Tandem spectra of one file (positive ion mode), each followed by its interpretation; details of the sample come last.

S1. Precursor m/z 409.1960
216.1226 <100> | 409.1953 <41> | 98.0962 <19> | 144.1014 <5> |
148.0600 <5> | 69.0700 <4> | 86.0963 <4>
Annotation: Best ion formula, uncertain: C20H29N2O7+. This ion alone may not settle the call. Estimated probability 0.74. tR 3.3 min.
Fragment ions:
  m/z 69.0700 C5H9+
  m/z 86.0963 C5H12N+
  m/z 98.0962 C6H12N+
  m/z 144.1014 C7H14NO2+
  m/z 148.0600 C5H10NO4+
  m/z 216.1226 C10H18NO4+
  m/z 409.1953 C20H29N2O7+ (precursor)

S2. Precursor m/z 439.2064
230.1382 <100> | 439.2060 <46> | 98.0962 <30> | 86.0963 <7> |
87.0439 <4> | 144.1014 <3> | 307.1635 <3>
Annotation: Formula candidates: C21H31N2O8+, score 0.63. Under C21H31N2O8+: peaks explained: 230.1382 C11H20NO4+, 98.0962 C6H12N+, 87.0439 C4H7O2+, 86.0963 C5H12N+. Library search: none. tR 3.0 min.

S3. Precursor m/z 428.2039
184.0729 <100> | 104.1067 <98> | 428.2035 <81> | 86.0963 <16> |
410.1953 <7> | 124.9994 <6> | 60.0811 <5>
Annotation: Probably LPC 9:1;O2, C17H34NO9P, as [M+H]+. Estimated probability 0.78. tR 2.9 min.
Fragment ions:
  m/z 60.0811 C3H10N+
  m/z 86.0963 C5H12N+
  m/z 104.1067 C5H14NO+
  m/z 124.9994 C2H6O4P+
  m/z 184.0729 C5H15NO4P+
  m/z 428.2035 C17H35NO9P+ (precursor)

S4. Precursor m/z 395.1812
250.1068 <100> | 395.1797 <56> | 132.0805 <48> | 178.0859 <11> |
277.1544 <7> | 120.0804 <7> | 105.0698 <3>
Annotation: Fragments with one fitting formula: 132.0805 C9H10N+, 120.0804 C8H10N+. Formula candidates: C19H27N2O7+, score 0.44. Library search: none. tR 3.1 min.

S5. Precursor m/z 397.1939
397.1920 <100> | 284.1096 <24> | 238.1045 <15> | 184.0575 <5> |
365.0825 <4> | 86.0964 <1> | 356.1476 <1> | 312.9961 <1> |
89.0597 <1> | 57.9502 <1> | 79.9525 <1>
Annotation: Formula candidates: C17H30N2NaO7+, score 0.26. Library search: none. tR 3.6 min.

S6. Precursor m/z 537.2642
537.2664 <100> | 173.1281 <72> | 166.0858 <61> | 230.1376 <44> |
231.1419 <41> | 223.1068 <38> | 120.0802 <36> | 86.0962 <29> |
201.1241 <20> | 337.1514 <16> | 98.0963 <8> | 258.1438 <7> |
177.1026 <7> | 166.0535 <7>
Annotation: Fragments with one fitting formula: 173.1281 C8H17N2O2+, 120.0802 C8H10N+, 98.0963 C6H12N+, 86.0962 C5H12N+. Possible markers: 120.0802 (phenylalanine immonium), 86.0962 (leucine or isoleucine immonium). Formula: undetermined. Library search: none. tR 3.1 min.

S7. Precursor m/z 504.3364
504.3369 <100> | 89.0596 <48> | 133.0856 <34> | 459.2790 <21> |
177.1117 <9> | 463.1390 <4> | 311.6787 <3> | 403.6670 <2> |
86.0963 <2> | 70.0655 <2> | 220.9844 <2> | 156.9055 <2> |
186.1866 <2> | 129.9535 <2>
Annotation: [M+NH4]+ of C22H46O11; a weak lead is OCCOCCOCCOCCOCCCCOCCOCCOCCOCCOCCO or something close to it. Class: Organooxygen compounds. Estimated probability 0.52. tR 2.9 min.
Structure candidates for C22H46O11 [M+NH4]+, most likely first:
  CCOCCOCCOCCOCCOCCOCCOCCOCCOCCOCCO: 0.30
  OCCOCCOCCOCCOCCCCOCCOCCOCCOCCOCCO: 0.03
  something else: 0.67
Fragment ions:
  m/z 89.0596 C4H9O2+
  m/z 459.2790 C20H43O11+ loss of C2H7N
  m/z 504.3369 C22H50NO11+ (precursor)

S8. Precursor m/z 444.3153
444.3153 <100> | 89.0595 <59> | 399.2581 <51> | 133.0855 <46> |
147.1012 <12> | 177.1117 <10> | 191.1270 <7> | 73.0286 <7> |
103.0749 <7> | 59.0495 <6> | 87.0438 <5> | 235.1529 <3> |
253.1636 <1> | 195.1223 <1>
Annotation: Best ion formula, uncertain: C20H46NO9+. Class: Organooxygen compounds. Estimated probability 0.67. tR 3.2 min.
Fragment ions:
  m/z 59.0495 C3H7O+
  m/z 73.0286 C3H5O2+
  m/z 87.0438 C4H7O2+
  m/z 89.0595 C4H9O2+
  m/z 103.0749 C5H11O2+
  m/z 147.1012 C7H15O3+
  m/z 191.1270 C9H19O4+
  m/z 235.1529 C11H23O5+
  m/z 399.2581 C18H39O9+ loss of C2H7N
  m/z 444.3153 C20H46NO9+ (precursor)

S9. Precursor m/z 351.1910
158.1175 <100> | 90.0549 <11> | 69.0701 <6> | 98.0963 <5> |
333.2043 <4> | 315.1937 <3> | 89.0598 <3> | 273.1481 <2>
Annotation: Fragments with one fitting formula: 158.1175 C8H16NO2+, 98.0963 C6H12N+, 90.0549 C3H8NO2+, 69.0701 C5H9+. Formula candidates: C18H27N2O5+, score 0.49. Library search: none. tR 3.4 min.

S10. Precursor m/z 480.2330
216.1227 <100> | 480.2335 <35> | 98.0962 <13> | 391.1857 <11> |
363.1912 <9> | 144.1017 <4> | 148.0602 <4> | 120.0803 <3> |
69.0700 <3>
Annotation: Likely formula C23H33N3O8 ([M+H]+, ion C23H34N3O8+). Class: Carboxylic acids and derivatives. This scan alone may not settle the call. Estimated probability 0.88. tR 3.1 min.
Structure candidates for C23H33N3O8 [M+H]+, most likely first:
  CC(C)CC(NCC(=O)C(O)C(O)C(O)CO)C(=O)NC(Cc1c[nH]c2ccccc12)C(=O)O (in silico): 0.12
  CCC(C)C(NCC(=O)C(O)C(O)C(O)CO)C(=O)NC(Cc1c[nH]c2ccccc12)C(=O)O (in silico): 0.04
  something else: 0.84
Fragment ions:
  m/z 98.0962 C6H12N+
  m/z 216.1227 C10H18NO4+
  m/z 363.1912 C19H27N2O5+
  m/z 391.1857 C20H27N2O6+ loss of C3H7NO2
  m/z 480.2335 C23H34N3O8+ (precursor)

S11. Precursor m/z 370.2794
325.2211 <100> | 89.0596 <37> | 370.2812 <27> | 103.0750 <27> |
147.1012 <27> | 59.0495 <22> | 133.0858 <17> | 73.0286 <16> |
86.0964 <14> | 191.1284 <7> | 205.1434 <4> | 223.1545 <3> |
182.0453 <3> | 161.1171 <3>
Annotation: Best ion formula, uncertain: C17H40NO7+. Estimated probability 0.64. tR 3.2 min.
Structure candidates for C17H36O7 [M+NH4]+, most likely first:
  CCCCOCCOCCOCCOCCOCCOCCOC: 0.18
  COCCOCCOCCOCCOCCOCCOC(C)(C)C: 0.03
  something else: 0.79
Fragment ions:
  m/z 59.0495 C3H7O+
  m/z 73.0286 C3H5O2+
  m/z 89.0596 C4H9O2+
  m/z 103.0750 C5H11O2+
  m/z 147.1012 C7H15O3+
  m/z 191.1284 C9H19O4+
  m/z 325.2211 C15H33O7+ loss of C2H7N
  m/z 370.2812 C17H40NO7+ (precursor)

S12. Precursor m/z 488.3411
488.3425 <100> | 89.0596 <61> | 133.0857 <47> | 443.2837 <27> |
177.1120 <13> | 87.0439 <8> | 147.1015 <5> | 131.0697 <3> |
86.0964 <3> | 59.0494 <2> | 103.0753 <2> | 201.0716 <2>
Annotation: Likely formula C22H46O10 ([M+NH4]+, ion C22H50NO10+). Class: Organooxygen compounds. Estimated probability 0.78. tR 3.5 min.
Fragment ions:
  m/z 87.0439 C4H7O2+
  m/z 89.0596 C4H9O2+
  m/z 131.0697 C6H11O3+
  m/z 147.1015 C7H15O3+
  m/z 443.2837 C20H43O10+ loss of C2H7N
  m/z 488.3425 C22H50NO10+ (precursor)

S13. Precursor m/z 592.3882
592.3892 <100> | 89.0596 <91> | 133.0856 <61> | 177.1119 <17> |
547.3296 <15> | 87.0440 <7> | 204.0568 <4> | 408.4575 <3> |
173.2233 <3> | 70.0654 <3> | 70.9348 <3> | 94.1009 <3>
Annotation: [M+NH4]+ of C26H54O13; a weak lead is OCCOCCOCCOCCOCCOCCCCOCCOCCOCCOCCOCCOCCO or something close to it. Class: Organooxygen compounds. Estimated probability 0.50. tR 3.3 min.
Structure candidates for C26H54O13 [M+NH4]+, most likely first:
  CCOCCOCCOCCOCCOCCOCCOCCOCCOCCOCCOCCOCCO: 0.30
  OCCOCCOCCOCCOCCOCCCCOCCOCCOCCOCCOCCOCCO: 0.05
  something else: 0.65
Fragment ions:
  m/z 87.0440 C4H7O2+
  m/z 89.0596 C4H9O2+
  m/z 547.3296 C24H51O13+ loss of C2H7N
  m/z 592.3892 C26H58NO13+ (precursor)

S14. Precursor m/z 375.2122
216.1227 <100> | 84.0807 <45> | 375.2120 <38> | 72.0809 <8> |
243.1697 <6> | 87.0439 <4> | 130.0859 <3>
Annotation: Formula candidates: C17H31N2O7+, score 0.84. If right, neutral C17H30N2O7, [M+H]+. Under C17H31N2O7+: assigned ions: 243.1697 C12H23N2O3+, 216.1227 C10H18NO4+, 87.0439 C4H7O2+, 84.0807 C5H10N+, 72.0809 C4H10N+. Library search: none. tR 3.5 min.

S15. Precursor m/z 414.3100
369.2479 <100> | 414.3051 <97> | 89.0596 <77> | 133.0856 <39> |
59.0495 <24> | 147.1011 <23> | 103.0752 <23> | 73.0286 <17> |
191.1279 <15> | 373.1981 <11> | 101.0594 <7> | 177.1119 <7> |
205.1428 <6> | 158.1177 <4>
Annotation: Fragments with one fitting formula: 147.1011 C7H15O3+, 103.0752 C5H11O2+, 101.0594 C5H9O2+, 89.0596 C4H9O2+, 73.0286 C3H5O2+. Possible markers: 89.0596 (polyethylene glycol unit). Formula: undetermined. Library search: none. tR 3.4 min.

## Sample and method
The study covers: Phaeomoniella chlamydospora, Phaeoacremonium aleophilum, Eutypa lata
Instrument: Q Exactive
Study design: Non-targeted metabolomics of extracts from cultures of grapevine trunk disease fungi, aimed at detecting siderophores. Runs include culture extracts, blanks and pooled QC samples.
This injection: material: fungal culture extract
Project: Fungal Siderophores
MassIVE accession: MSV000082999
